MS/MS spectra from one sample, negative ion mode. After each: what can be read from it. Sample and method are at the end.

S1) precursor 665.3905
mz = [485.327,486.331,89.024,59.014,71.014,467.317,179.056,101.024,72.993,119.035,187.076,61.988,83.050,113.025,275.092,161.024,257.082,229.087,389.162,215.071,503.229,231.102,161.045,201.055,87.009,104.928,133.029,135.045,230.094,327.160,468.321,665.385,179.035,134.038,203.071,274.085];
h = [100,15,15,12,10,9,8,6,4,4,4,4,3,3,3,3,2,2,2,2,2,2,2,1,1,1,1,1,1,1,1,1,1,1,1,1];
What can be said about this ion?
C36H57O11-; most likely C36H58O11 as [M-H]-. No structure assigned. Energy setting: 27.5.
Fragment ions: 665.385 = precursor; 485.327 = C30H45O5-; 467.317 = C30H43O4-; 179.056 = C6H11O6-; 101.024 = C4H5O3-; 89.024 = C3H5O3-; 72.993 = C2HO3-; 71.014 = C3H3O2-; 59.014 = C2H3O2-

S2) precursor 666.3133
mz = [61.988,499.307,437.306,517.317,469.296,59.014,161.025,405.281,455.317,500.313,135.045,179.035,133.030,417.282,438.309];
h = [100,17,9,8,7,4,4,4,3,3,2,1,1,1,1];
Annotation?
Formula candidates: C33H48NO13- (96% of fragment height). If C33H48NO13-: peaks explained: 517.317 C30H45O7-, 499.307 C30H43O6-, 469.296 C29H41O5-, 437.306 C29H41O3-, 161.025 C9H5O3-, 59.014 C2H3O2-. Energy setting: 27.5.

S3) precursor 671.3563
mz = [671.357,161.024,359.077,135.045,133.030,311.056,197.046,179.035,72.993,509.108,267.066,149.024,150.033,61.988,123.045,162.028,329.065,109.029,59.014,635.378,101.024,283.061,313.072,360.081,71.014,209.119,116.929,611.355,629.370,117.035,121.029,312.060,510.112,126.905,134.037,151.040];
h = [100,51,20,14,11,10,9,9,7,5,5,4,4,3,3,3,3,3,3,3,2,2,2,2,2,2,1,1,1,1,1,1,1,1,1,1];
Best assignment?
By mass alone: 123.045 C7H7O2-, 109.029 C6H5O2-, 72.993 C2HO3-, 59.014 C2H3O2-. Energy setting: 27.5.

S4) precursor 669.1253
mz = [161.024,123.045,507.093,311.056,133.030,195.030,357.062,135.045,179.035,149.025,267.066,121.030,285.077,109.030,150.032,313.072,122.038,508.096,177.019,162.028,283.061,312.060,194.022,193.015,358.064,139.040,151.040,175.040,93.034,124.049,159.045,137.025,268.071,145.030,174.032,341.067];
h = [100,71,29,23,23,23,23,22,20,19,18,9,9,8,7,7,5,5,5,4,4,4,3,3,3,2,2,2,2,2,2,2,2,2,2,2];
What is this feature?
Tentative composition C35H25O14-. Energy setting: 27.5.
Fragment ions: 357.062 = C18H13O8-; 313.072 = C17H13O6-; 311.056 = C17H11O6-; 285.077 = C16H13O5-; 283.061 = C16H11O5-; 267.066 = C16H11O4-; 195.030 = C9H7O5-; 179.035 = C9H7O4-; 177.019 = C9H5O4-; 161.024 = C9H5O3-; 149.025 = C8H5O3-; 135.045 = C8H7O2-; 133.030 = C8H5O2-; 123.045 = C7H7O2-; 121.030 = C7H5O2-; 109.030 = C6H5O2-

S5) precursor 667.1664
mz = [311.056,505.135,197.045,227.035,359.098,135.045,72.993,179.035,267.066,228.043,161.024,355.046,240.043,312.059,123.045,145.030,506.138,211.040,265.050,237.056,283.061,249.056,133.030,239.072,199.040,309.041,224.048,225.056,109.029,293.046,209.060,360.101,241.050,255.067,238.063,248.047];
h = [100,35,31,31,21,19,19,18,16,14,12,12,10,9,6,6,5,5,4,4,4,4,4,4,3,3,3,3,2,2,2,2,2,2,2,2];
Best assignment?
Tentative composition C33H31O15-. Energy setting: 27.5.
Fragment ions: 505.135 = C24H25O12-; 359.098 = C15H19O10-; 355.046 = C18H11O8-; 311.056 = C17H11O6-; 283.061 = C16H11O5-; 267.066 = C16H11O4-; 265.050 = C16H9O4-; 249.056 = C16H9O3-; 240.043 = C14H8O4-•; 237.056 = C15H9O3-; 228.043 = C13H8O4-•; 227.035 = C13H7O4-; 211.040 = C13H7O3-; 197.045 = C9H9O5-; 179.035 = C9H7O4-; 161.024 = C9H5O3-; 145.030 = C9H5O2-; 135.045 = C8H7O2-; 133.030 = C8H5O2-; 123.045 = C7H7O2-; 72.993 = C2HO3-

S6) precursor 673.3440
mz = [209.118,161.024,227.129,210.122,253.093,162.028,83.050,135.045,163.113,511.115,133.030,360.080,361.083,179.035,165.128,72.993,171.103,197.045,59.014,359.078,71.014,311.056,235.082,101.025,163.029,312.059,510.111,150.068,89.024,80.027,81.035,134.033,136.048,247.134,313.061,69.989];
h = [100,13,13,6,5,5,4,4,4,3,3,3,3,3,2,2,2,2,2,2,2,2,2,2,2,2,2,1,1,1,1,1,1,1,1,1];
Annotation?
Likely the lipid MGDG 24:4;O4 (C33H54O14, [M-H]-). Energy setting: 27.5.
Fragment ions: 253.093 = C9H17O8-; 227.129 = C12H19O4-; 209.118 = C12H17O3-; 161.024 = C9H5O3-; 83.050 = C5H7O-

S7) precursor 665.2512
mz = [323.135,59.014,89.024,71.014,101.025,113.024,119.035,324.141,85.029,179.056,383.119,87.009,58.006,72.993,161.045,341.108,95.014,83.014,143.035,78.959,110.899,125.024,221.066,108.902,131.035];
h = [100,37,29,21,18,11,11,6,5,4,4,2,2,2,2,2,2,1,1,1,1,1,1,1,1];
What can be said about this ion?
Formula candidates: C38H37N2O9- (93% of fragment height); C26H41N4O16- (98% of fragment height). By mass alone: 119.035 C4H7O4-, 113.024 C5H5O3-, 101.025 C4H5O3-, 89.024 C3H5O3-, 71.014 C3H3O2-, 59.014 C2H3O2-. Possible markers: 89.024 (lactate). Energy setting: 27.5.

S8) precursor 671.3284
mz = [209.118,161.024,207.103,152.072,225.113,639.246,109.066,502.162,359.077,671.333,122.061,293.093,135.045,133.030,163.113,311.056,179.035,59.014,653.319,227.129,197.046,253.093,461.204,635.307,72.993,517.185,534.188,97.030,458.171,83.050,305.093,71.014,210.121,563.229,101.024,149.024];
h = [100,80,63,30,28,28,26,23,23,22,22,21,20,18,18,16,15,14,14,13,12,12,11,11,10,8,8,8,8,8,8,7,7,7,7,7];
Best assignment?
Precursor loses H2O to 653.319, 2 H2O to 635.307. By mass alone: 163.113 C11H15O-, 152.072 C8H10NO2-, 149.024 C8H5O3-, 122.061 C7H8NO-, 109.066 C7H9O-, 101.024 C4H5O3-, 97.030 C5H5O2-, 83.050 C5H7O-, 72.993 C2HO3-, 71.014 C3H3O2-, 59.014 C2H3O2-. Energy setting: 27.5.

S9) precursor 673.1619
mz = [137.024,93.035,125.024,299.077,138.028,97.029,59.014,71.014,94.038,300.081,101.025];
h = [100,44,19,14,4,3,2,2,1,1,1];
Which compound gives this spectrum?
Formula candidates: C28H33O19- (88% of fragment height); C41H25N2O8- (88% of fragment height). If right, neutral C28H34O19, [M-H]-. If C28H33O19-: peaks explained: 299.077 C13H15O8-, 137.024 C7H5O3-, 125.024 C6H5O3-, 93.035 C6H5O-. Energy setting: 27.5.

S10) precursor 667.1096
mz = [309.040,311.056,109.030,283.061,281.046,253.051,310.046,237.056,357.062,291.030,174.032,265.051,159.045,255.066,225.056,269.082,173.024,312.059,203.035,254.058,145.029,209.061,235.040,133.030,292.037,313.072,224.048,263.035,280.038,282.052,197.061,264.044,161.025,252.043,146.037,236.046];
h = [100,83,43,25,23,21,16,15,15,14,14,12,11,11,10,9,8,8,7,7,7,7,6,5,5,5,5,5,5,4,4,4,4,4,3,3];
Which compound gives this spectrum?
Formula candidates: C35H23O14- (92% of fragment height). If right, neutral C35H24O14, [M-H]-. If C35H23O14-: fragment formulas: 357.062 C18H13O8-, 313.072 C17H13O6-, 311.056 C17H11O6-, 309.040 C17H9O6-, 283.061 C16H11O5-, 281.046 C16H9O5-, 269.082 C16H13O4-, 265.051 C16H9O4-, 255.066 C15H11O4-, 253.051 C15H9O4-, 237.056 C15H9O3-, 225.056 C14H9O3-, 209.061 C14H9O2-, 203.035 C11H7O4-, 197.061 C13H9O2-, 159.045 C10H7O2-, 145.029 C9H5O2-, 133.030 C8H5O2-, 109.030 C6H5O2-. Energy setting: 27.5.

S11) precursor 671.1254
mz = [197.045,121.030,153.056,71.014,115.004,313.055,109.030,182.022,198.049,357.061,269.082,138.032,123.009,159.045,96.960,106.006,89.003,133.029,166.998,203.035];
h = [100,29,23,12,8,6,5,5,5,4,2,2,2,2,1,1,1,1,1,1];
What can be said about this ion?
Tentative composition C31H27O17-. Energy setting: 27.5.
Fragment ions: 197.045 = C9H9O5-; 153.056 = C8H9O3-; 121.030 = C7H5O2-; 115.004 = C4H3O4-; 109.030 = C6H5O2-; 71.014 = C3H3O2-

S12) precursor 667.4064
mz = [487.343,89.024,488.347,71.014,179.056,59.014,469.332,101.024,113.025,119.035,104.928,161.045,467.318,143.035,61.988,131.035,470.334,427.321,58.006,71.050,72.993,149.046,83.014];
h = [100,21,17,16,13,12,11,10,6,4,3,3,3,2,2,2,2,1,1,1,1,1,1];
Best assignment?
Tentative composition C36H59O11-. Energy setting: 27.5.
Fragment ions: 487.343 = C30H47O5-; 179.056 = C6H11O6-; 113.025 = C5H5O3-; 101.024 = C4H5O3-; 89.024 = C3H5O3-; 71.014 = C3H3O2-; 59.014 = C2H3O2-

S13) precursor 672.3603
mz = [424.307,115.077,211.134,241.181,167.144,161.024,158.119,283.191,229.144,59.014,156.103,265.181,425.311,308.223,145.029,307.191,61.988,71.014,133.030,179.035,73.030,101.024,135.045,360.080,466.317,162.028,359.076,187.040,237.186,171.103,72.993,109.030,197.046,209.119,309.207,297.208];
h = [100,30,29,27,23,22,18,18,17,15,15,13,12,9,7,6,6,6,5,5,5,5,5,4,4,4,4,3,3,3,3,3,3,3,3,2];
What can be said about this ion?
Tentative composition C33H54NO13-. Energy setting: 27.5.
Fragment ions: 466.317 = C26H44NO6-; 424.307 = C24H42NO5-; 265.181 = C16H25O3-; 241.181 = C14H25O3-; 211.134 = C12H19O3-; 179.035 = C9H7O4-; 167.144 = C11H19O-; 161.024 = C9H5O3-; 158.119 = C8H16NO2-; 156.103 = C8H14NO2-; 145.029 = C9H5O2-; 135.045 = C8H7O2-; 133.030 = C8H5O2-; 115.077 = C6H11O2-; 101.024 = C4H5O3-; 73.030 = C3H5O2-; 71.014 = C3H3O2-; 59.014 = C2H3O2-

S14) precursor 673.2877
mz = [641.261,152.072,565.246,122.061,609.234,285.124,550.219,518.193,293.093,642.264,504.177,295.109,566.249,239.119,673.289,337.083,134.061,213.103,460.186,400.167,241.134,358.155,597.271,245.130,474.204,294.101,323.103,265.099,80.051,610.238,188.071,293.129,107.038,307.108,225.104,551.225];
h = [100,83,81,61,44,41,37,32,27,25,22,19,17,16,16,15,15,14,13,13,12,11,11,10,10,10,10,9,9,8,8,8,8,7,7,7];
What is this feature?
C36H41N4O9-; most likely C36H42N4O9 as [M-H]-. No structure assigned. Likely class: Tetrapyrroles and derivatives. Energy setting: 27.5.
Fragment ions: 673.289 = precursor; 550.219 = C29H32N3O8-; 518.193 = C28H28N3O7-; 504.177 = C27H26N3O7-; 474.204 = C27H28N3O5-; 460.186 = C23H28N2O8-•; 400.167 = C24H22N3O3-; 337.083 = C18H13N2O5-; 295.109 = C17H15N2O3-; 285.124 = C16H17N2O3-; 265.099 = C16H13N2O2-; 245.130 = C14H17N2O2-; 241.134 = C15H17N2O-; 239.119 = C15H15N2O-; 225.104 = C14H13N2O-; 213.103 = C13H13N2O-; 152.072 = C8H10NO2-; 134.061 = C8H8NO-; 122.061 = C7H8NO-; 80.051 = C5H6N-

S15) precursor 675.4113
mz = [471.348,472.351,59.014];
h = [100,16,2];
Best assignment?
C38H59O10-; most likely C38H60O10 as [M-H]-. No structure assigned. Energy setting: 27.5.
Fragment ions: 471.348 = C30H47O4-
Ranked candidates for C38H60O10 [M-H]-: CC(=O)OCC1OC(OC(=O)C23CCC(C)(C)CC2C2=CCC4C5(C)CCC(O)C(C)(CO)C5CCC4(C)C2(C)CC3)C(O)C(O)C1O (in silico), p=0.11; none of these, p=0.89

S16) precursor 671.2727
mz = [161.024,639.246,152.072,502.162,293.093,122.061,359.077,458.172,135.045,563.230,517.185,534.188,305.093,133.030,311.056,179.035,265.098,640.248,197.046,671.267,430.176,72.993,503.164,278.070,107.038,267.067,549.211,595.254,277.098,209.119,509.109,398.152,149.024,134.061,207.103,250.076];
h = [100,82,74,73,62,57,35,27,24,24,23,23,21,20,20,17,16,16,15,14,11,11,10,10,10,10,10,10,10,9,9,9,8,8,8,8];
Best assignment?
Formula candidates: C36H39N4O9- (93% of fragment height). By mass alone: 152.072 C8H10NO2-, 149.024 C8H5O3-, 134.061 C8H8NO-, 122.061 C7H8NO-, 72.993 C2HO3-. Energy setting: 27.5.

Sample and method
Organism listed for the study: Perilla frutescens
Instrument: Q Exactive
Dataset: Reference metabolome of Perilla frutescens, several tissues, redundant spectra removed
